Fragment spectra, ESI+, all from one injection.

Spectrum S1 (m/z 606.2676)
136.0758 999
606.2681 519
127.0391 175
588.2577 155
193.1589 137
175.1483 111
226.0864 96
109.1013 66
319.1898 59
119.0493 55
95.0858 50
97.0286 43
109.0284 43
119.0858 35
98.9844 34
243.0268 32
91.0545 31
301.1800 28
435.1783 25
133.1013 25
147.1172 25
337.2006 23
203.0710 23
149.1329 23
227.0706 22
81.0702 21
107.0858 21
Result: Tentative composition C33H37N5NaO5+. Retention time: 8.3 min.
Annotated peaks: m/z 95.0858 C7H11+; m/z 97.0286 C5H5O2+; m/z 109.0284 C6H5O2+; m/z 109.1013 C8H13+; m/z 119.0493 C8H7O+; m/z 127.0391 C6H7O3+; m/z 136.0758 C8H10NO+; m/z 175.1483 C13H19+; m/z 193.1589 C13H21O+; m/z 226.0864 C14H12NO2+; m/z 588.2577 C33H35N5NaO4+ loss of H2O; m/z 606.2681 precursor

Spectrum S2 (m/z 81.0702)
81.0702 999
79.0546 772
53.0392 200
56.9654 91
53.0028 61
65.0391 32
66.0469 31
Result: Neutral losses: C2H4 to 53.0392. Ranked ion formulas (unconfirmed): C6H9+ (73% of fragment height). Under C6H9+: peaks explained: 65.0391 C5H5+, 53.0392 C4H5+. Retention time: 8.4 min.

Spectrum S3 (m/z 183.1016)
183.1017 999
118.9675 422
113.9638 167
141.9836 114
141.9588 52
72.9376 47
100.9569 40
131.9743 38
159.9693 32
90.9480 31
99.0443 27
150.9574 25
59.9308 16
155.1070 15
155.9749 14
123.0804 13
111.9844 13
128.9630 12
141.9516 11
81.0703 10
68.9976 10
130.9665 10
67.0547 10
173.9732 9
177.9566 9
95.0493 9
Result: Tentative composition C10H15O3+. This spectrum alone may not be enough to confirm it. Retention time: 8.4 min.

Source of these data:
Sample origin: Caenorhabditis elegans
Mass spectrometer: Q Exactive HF
Sample: genotype: wild type; method: positive mode, MS2 top10; material: worm body (endo-metabolome); strain: N2 (wild type)
Study: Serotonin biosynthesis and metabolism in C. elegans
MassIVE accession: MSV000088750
